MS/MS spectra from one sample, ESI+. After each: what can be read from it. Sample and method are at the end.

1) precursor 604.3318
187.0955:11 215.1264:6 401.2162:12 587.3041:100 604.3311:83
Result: Candidate ion formulas, none certain: C29H50NO12+ (97% of fragment height). If right, neutral C29H46O12, [M+NH4]+. Under C29H50NO12+: assigned ions: 587.3041 C29H47O12+, 401.2162 C20H33O8+, 215.1264 C11H19O4+, 187.0955 C9H15O4+. Precursor loses NH3 to 587.3041. It comes off at 39 s.

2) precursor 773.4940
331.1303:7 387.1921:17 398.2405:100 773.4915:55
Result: Ion formula probably C42H66N6NaO6+. Another ion of the same compound would help confirm this. (p = 0.66). It comes off at 44 s.

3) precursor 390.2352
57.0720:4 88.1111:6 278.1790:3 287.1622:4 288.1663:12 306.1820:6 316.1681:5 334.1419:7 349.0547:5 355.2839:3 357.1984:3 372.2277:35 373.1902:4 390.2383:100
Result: Candidate ion formulas, none certain: C19H33N3NaO4+ (51% of fragment height). By mass alone: 88.1111 C5H14N+. It comes off at 53 s.

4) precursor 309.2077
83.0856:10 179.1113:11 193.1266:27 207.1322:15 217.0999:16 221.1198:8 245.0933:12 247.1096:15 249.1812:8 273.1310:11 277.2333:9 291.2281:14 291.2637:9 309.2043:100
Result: By mass alone: 83.0856 C6H11+. It comes off at 55 s.

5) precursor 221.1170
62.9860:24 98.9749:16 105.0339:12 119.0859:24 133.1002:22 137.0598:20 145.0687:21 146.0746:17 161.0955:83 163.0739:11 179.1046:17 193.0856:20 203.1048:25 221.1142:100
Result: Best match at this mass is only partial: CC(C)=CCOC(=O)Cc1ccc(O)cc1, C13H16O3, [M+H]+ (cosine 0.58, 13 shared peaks). Candidate ion formulas, none certain: C13H17O3+ (59% of fragment height). Under C13H17O3+: assigned ions: 203.1048 C13H15O2+, 193.0856 C11H13O3+, 163.0739 C10H11O2+, 161.0955 C11H13O+, 137.0598 C8H9O2+, 133.1002 C10H13+, 119.0859 C9H11+, 105.0339 C7H5O+. Precursor loses H2O to 203.1048, C2H4 to 193.0856, C2H4O2 to 161.0955. It comes off at 58 s.

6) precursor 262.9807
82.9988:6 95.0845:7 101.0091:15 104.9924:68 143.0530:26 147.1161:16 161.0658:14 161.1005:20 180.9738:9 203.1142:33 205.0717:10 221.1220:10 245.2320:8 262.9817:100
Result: Not annotated. It comes off at 66 s.

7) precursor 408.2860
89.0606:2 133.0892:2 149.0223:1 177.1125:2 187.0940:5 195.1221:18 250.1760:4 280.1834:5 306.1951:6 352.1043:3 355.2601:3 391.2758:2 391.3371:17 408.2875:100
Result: Ion formula probably C22H43KNO3+. Another ion of the same compound would help confirm this. It comes off at 76 s.

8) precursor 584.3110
104.1072:4[C5H14NO+] 162.9553:1[C2H5KO4P+] 421.2281:1 497.2764:2[C25H47KO5P+ loss of C3H5NO2] 497.3412:1[C28H50O5P+ loss of H2KNO2] 521.4167:3 525.2369:21[C25H43KO7P+ loss of C3H9N] 539.4365:1 549.4496:2 566.3815:3 567.4510:1 584.3101:100[C28H52KNO7P+ (precursor)]
Result: A weak lead: LPC 20:3, C28H52NO7P, [M+K]+. Another ion of the same compound would help confirm this. (p = 0.62). It comes off at 89 s.

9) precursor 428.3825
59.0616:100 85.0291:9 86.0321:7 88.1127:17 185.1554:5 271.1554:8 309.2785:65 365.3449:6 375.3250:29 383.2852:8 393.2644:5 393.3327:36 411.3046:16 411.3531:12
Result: Precursor loses NH3 to 411.3531. By mass alone: 88.1127 C5H14N+, 85.0291 C4H5O2+. It comes off at 115 s.

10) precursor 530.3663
88.1125:20 171.1016:4[C9H15O3+] 257.1736:6[C14H25O4+] 389.3057:11[C25H41O3+] 427.2689:10[C23H39O7+] 471.3001:4 512.3137:4 513.3419:86[C28H49O8+ loss of NH3] 530.3636:100[C28H52NO8+ (precursor)]
Result: Ion formula probably C28H52NO8+. (p = 0.84). It comes off at 116 s.

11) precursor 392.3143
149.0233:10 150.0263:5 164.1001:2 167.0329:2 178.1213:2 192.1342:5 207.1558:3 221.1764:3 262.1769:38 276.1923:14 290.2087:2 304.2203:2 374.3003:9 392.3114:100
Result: Candidate ion formulas, none certain: C19H42N3O5+ (73% of fragment height). It comes off at 118 s.

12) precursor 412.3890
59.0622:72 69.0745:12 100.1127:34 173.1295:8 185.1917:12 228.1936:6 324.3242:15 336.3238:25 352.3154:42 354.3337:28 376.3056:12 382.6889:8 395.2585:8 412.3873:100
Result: By mass alone: 100.1127 C6H14N+. It comes off at 123 s.

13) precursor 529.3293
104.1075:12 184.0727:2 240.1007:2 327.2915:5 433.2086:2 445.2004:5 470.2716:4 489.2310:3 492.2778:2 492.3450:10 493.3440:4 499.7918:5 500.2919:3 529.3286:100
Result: By mass alone: 104.1075 C5H14NO+. It comes off at 123 s.

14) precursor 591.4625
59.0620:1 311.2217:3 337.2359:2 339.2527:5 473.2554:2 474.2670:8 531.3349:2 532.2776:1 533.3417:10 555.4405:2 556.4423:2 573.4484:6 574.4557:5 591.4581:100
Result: Precursor loses H2O to 573.4484, 2 H2O to 555.4405. It comes off at 124 s.

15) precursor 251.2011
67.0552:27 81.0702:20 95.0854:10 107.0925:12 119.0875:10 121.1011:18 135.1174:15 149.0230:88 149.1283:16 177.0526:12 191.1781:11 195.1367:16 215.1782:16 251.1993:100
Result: Ion formula probably C16H27O2+. It comes off at 138 s.

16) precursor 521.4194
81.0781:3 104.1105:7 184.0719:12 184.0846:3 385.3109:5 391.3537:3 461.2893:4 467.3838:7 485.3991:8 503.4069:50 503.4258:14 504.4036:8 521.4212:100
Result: Candidate ion formulas, none certain: C32H57O5+ (53% of fragment height). If right, neutral C32H56O5, [M+H]+. Under C32H57O5+: fragments: 503.4069 C32H55O4+, 485.3991 C32H53O3+, 467.3838 C32H51O2+, 391.3537 C26H47O2+. Precursor loses H2O to 503.4069, 2 H2O to 485.3991, 3 H2O to 467.3838. It comes off at 141 s.

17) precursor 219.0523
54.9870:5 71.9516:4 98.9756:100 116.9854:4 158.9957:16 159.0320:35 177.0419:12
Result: Likely metal adduct ion. (p = 0.60). It comes off at 143 s.

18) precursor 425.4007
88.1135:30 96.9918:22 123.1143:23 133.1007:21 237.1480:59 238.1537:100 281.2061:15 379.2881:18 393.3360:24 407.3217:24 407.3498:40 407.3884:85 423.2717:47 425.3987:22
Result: Ion formula probably C27H53O3+. This scan alone may not settle the call. It comes off at 182 s.

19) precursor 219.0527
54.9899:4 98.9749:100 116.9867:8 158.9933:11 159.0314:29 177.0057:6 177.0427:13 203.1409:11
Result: Likely metal adduct ion. (p = 0.60). It comes off at 301 s.

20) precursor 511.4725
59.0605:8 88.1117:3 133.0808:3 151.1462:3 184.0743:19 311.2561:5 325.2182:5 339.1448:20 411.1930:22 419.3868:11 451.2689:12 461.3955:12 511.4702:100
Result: By mass alone: 88.1117 C5H14N+, 59.0605 C2H7N2+. It comes off at 305 s.

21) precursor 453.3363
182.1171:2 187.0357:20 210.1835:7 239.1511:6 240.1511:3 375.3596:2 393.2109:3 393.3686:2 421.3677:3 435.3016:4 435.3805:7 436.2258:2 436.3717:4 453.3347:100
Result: Ion formula probably C30H45O3+. The call may need more than this one scan. It comes off at 331 s.

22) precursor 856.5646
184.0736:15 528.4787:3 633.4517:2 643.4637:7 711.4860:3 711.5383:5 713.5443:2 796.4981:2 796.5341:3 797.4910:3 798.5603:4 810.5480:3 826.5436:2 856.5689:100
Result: Precursor loses C3H9N to 797.4910. It comes off at 335 s.

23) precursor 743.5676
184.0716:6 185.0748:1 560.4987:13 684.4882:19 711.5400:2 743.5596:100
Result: Precursor loses CH4O to 711.5400, C3H9N to 684.4882. It comes off at 336 s.

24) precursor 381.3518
102.1280:10 103.1318:3 133.1007:4[C10H13+] 135.1160:4[C10H15+] 147.1157:7[C11H15+] 149.1327:4[C11H17+] 161.1317:8[C12H17+] 175.1482:3[C13H19+] 201.1611:3 257.2243:4[C19H29+] 260.9568:6 285.2548:4 311.2757:5 381.3506:100[C28H45+ (precursor)]
Result: Ion formula probably C28H45+. (p = 0.79). It comes off at 347 s.
Chance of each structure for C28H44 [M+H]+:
- C=C(CCC(C)C1CCC2C3CC=C4C=CCCC4(C)C3CCC12C)C(C)C, p=16%
- C=C(C)CCC(=C)C1(C)CCC2C3CC=C4CC(C)CCC4(C)C3CCC21C, p=10%
- CC=C(CCC(C)C12CCCC1C1CC=C3C=CCCC3(C)C1CC2)C(C)C, p=4%
- none of these, p=70%

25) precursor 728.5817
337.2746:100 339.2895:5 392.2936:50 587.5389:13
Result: Candidate ion formulas, none certain: C45H78NO6+ (100% of fragment height). It comes off at 441 s.

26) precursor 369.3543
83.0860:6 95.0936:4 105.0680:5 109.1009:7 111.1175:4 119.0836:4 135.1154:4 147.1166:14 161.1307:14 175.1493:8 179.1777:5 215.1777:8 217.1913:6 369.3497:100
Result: Ion formula probably C27H45+. This scan alone may not settle the call. It comes off at 456 s.

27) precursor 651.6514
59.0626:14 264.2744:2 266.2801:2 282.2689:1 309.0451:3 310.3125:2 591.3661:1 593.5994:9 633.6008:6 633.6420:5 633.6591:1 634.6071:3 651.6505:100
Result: Likely inorganic or metal-containing ion. (p = 0.80). It comes off at 495 s.

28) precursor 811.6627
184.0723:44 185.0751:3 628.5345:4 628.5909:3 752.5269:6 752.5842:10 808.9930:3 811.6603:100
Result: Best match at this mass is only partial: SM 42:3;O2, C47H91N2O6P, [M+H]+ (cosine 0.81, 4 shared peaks). Precursor loses C3H9N to 752.5842. It comes off at 527 s.

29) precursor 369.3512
119.0839:4 121.0995:5 133.1012:4[C10H13+] 135.1154:9[C10H15+] 147.1161:11[C11H15+] 149.1311:4[C11H17+] 161.1296:14 175.1460:5 215.1785:6[C16H23+] 243.2074:5 247.2430:4[C18H31+] 259.2409:4[C19H31+] 273.2569:4[C20H33+ loss of C7H12] 369.3510:100[C27H45+ (precursor)]
Result: Ion formula C27H45+; adduct and structure open. Likely class: Steroids and steroid derivatives. (p = 1.00). It comes off at 540 s.
Chance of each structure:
- Cholesterol, CC(C)CCCC(C)C1CCC2C3CC=C4CC(O)CCC4(C)C3CCC12C as [M+H-H2O]+, p=26%
- CC(C)CCCC(C)C1CCC2C3CC=C4CCCC(O)C4(C)C3CCC12C as [M+H-H2O]+, p=10%
- CCCCCCC(C)C1CCC2C3CC=C4CC(O)CCC4(C)C3CCC12C as [M+H-H2O]+, p=9%
- 5,6beta-Epoxy-5beta-cholestane, CC(C)CCCC(C)C1CCC2C3CC4OC45CCCCC5(C)C3CCC12C as [M+H-H2O]+, p=8%
- 5-beta-cholestan-3-beta,6-beta-diol, CC(C)CCCC(C)C1CCC2C3CC(O)C4CC(O)CCC4(C)C3CCC12C as [M+H-2H2O]+, p=7%
- none of these, p=40%

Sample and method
Source: Homo sapiens
Preparation in this study: Serum lipid extraction.
Clinical group: benign multiple sclerosis
Material: serum
Method: LC-QTOF positive mode
Project: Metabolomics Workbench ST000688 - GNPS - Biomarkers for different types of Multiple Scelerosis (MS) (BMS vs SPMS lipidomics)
